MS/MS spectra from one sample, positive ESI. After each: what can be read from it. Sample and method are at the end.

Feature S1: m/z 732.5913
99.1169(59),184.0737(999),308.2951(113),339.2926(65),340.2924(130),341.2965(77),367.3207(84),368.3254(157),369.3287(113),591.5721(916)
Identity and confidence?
Ion formula probably C41H83NO7P+. Observed at 1403 s.
Annotated peaks: 591.5721 C39H75O3+; 367.3207 C23H43O3+; 308.2951 C20H38NO+; 184.0737 C5H15NO4P+; 99.1169 C7H15+

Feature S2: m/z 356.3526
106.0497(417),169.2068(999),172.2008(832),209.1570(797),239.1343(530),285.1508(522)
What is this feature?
Ion formula C22H46NO2+; adduct and structure open. Much of the strong signal is not assigned to this ion. Observed at 1356 s.

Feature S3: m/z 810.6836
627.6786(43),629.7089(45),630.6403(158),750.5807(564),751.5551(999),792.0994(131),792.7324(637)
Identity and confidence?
Ion formula probably C48H92NO8+. This scan alone may not settle the call. Much of the strong signal is not assigned to this ion. Observed at 1417 s.

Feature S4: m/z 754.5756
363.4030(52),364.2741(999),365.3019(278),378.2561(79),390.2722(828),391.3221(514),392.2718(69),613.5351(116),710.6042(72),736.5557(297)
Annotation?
Probably PA O-40:5, C43H77O7P, as [M+NH4]+. Observed at 1345 s.
Annotated peaks: 391.3221 C25H43O3+

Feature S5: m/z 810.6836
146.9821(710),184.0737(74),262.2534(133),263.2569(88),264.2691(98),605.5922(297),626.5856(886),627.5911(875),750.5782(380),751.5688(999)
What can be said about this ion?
Ion formula probably C48H92NO8+. Observed at 1417 s.

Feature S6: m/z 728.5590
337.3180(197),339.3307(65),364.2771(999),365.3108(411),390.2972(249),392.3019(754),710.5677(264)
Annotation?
Ion formula probably C41H79NO7P+. Observed at 1341 s.

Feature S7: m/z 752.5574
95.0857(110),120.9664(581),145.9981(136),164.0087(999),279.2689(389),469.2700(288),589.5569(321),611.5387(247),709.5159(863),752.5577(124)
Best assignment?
Ion C41H80NNaO7P+, likely [M+Na]+ of C41H80NO7P; structure open. Likely class: Glycerophospholipids. This scan alone may not settle the call. Observed at 1384 s.
Annotated peaks: 752.5577 C41H80NNaO7P+ precursor; 709.5159 C39H75NaO7P+ (loss of C2H5N); 611.5387 C39H72NaO3+; 589.5569 C39H73O3+; 469.2700 C23H43NaO6P+; 279.2689 C19H35O+; 164.0087 C2H8NNaO4P+; 145.9981 C2H6NNaO3P+; 95.0857 C7H11+

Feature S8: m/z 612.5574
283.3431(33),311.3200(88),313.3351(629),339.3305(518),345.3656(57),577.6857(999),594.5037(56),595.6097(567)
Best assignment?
Ion formula probably C37H74NO5+. Much of the strong signal is not assigned to this ion. Observed at 1414 s.

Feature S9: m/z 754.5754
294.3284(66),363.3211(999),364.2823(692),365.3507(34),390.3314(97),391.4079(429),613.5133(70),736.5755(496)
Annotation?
Ion formula C43H81NO7P+; adduct and structure open. This scan alone may not settle the call. Observed at 1354 s.

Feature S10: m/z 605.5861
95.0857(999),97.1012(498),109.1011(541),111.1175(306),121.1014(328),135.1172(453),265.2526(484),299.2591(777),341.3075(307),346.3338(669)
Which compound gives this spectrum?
Likely inorganic or metal-containing ion. This scan alone may not settle the call. Observed at 1369 s.

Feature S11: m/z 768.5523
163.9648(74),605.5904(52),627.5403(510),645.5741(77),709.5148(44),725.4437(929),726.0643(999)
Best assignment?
Ion formula C41H80NNaO8P+; adduct and structure open. This scan alone may not settle the call. Much of the strong signal is not assigned to this ion. Observed at 1347 s.

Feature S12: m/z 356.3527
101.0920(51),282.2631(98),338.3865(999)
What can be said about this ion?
Ion formula C22H46NO2+; adduct and structure open. Much of the strong signal is not assigned to this ion. Observed at 1384 s.

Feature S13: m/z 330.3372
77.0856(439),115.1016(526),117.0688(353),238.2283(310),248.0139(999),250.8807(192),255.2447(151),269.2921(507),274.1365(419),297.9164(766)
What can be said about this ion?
Ion formula probably C20H44NO2+. Much of the strong signal is not assigned to this ion. Observed at 1415 s.

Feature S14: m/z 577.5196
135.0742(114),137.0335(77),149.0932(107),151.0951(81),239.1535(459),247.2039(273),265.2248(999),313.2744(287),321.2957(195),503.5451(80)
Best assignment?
Ion formula C37H69O4+; adduct and structure open. This scan alone may not settle the call. Much of the strong signal is not assigned to this ion. Observed at 1407 s.

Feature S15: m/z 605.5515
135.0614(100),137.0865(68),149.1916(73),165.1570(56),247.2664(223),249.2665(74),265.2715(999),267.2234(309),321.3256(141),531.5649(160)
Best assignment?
Ion formula probably C39H73O4+. This scan alone may not settle the call. Much of the strong signal is not assigned to this ion. Observed at 1348 s.

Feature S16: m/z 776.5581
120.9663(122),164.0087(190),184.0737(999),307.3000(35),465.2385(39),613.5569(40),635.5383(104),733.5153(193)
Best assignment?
Ion formula probably C43H80NNaO7P+. This ion alone may not settle the call. Observed at 1363 s.
Annotated peaks: 733.5153 C41H75NaO7P+ (loss of C2H5N); 635.5383 C41H72NaO3+; 613.5569 C41H73O3+; 164.0087 C2H8NNaO4P+

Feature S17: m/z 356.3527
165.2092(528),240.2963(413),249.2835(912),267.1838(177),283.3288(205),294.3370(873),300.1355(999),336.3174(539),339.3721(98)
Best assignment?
Ion formula probably C22H46NO2+. Much of the strong signal is not assigned to this ion. Observed at 1343 s.

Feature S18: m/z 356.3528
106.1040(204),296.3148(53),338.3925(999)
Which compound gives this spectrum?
Ion formula C22H46NO2+; adduct and structure open. Much of the strong signal is not assigned to this ion. Observed at 1392 s.

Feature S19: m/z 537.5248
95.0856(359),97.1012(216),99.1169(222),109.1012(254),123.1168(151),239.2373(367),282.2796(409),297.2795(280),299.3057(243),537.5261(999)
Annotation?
By mass alone: 123.1168 C9H15+, 109.1012 C8H13+, 99.1169 C7H15+, 97.1012 C7H13+, 95.0856 C7H11+. Observed at 1361 s.

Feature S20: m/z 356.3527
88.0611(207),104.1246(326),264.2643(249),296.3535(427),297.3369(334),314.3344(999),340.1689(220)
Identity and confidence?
Ion formula C22H46NO2+; adduct and structure open. Much of the strong signal is not assigned to this ion. Observed at 1410 s.

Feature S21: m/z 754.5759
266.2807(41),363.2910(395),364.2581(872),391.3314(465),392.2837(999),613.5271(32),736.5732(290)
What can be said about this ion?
Ion formula probably C43H81NO7P+. This scan alone may not settle the call. Observed at 1362 s.

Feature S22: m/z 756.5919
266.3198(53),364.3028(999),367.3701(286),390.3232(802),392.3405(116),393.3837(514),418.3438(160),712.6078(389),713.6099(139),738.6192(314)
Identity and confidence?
Ion formula probably C43H83NO7P+. This scan alone may not settle the call. Observed at 1396 s.

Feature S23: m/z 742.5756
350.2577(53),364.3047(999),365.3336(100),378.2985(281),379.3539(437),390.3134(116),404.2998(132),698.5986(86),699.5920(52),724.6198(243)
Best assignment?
Ion formula probably C42H81NO7P+. Observed at 1365 s.

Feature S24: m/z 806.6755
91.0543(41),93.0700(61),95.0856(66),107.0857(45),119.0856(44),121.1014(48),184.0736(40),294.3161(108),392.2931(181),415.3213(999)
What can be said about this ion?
By mass alone: 95.0856 C7H11+, 93.0700 C7H9+. Observed at 1379 s.

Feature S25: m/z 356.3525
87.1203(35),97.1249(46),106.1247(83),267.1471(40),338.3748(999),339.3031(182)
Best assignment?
Ion formula C22H46NO2+; adduct and structure open. Much of the strong signal is not assigned to this ion. Observed at 1402 s.

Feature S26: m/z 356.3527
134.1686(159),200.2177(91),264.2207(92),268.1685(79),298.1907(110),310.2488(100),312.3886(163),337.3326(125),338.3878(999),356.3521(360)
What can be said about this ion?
Ion formula C22H46NO2+; adduct and structure open. Much of the strong signal is not assigned to this ion. Observed at 1375 s.

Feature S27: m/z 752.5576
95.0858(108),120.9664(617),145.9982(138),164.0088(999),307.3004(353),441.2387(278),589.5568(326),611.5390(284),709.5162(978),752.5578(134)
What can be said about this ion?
Ion C41H80NNaO7P+, likely [M+Na]+ of C41H80NO7P; structure open. This scan alone may not settle the call. Observed at 1392 s.
Annotated peaks: 752.5578 C41H80NNaO7P+ precursor; 709.5162 C39H75NaO7P+ (loss of C2H5N); 611.5390 C39H72NaO3+; 589.5568 C39H73O3+; 441.2387 C21H39NaO6P+; 307.3004 C21H39O+; 164.0088 C2H8NNaO4P+; 145.9982 C2H6NNaO3P+; 95.0858 C7H11+

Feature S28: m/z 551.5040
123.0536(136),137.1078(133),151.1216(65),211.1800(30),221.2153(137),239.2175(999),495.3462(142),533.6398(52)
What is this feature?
Ion formula C35H67O4+; adduct and structure open. This scan alone may not settle the call. Observed at 1402 s.

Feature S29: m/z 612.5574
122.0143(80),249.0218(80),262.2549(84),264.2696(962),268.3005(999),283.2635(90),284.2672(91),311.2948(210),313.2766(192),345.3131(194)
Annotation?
Ion formula probably C37H74NO5+. Observed at 1413 s.
Annotated peaks: 313.2766 C22H35N+•; 311.2948 C20H39O2+; 283.2635 C18H35O2+; 268.3005 C18H38N+; 264.2696 C18H34N+

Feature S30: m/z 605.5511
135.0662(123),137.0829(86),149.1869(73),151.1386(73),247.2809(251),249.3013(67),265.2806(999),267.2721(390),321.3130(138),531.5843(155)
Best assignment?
Ion formula probably C39H73O4+. This scan alone may not settle the call. Much of the strong signal is not assigned to this ion. Observed at 1358 s.

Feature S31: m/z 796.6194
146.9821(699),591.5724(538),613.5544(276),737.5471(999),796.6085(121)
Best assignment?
Ion formula probably C44H88NNaO7P+. Observed at 1387 s.
Annotated peaks: 737.5471 C41H79NaO7P+ (loss of C3H9N); 591.5724 C39H75O3+; 146.9821 C2H5NaO4P+

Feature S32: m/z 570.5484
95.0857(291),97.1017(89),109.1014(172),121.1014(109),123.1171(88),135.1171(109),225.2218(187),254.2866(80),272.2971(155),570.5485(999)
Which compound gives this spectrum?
By mass alone: 135.1171 C10H15+, 123.1171 C9H15+, 121.1014 C9H13+, 109.1014 C8H13+, 97.1017 C7H13+, 95.0857 C7H11+. Observed at 1370 s.

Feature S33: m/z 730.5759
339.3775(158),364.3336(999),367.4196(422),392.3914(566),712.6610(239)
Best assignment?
Ion formula probably C41H81NO7P+. Observed at 1400 s.

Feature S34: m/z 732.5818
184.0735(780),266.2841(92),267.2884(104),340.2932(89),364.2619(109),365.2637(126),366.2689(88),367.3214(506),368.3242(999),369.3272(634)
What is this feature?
Ion formula probably C41H81NO7P+. The selected precursor is its M+2 isotope peak. Observed at 1385 s.

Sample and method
Sample origin: Homo sapiens
Instrument: LTQ Orbitrap Velos
Time: 48 h
Strain: HEK293T
Material: cells
Study: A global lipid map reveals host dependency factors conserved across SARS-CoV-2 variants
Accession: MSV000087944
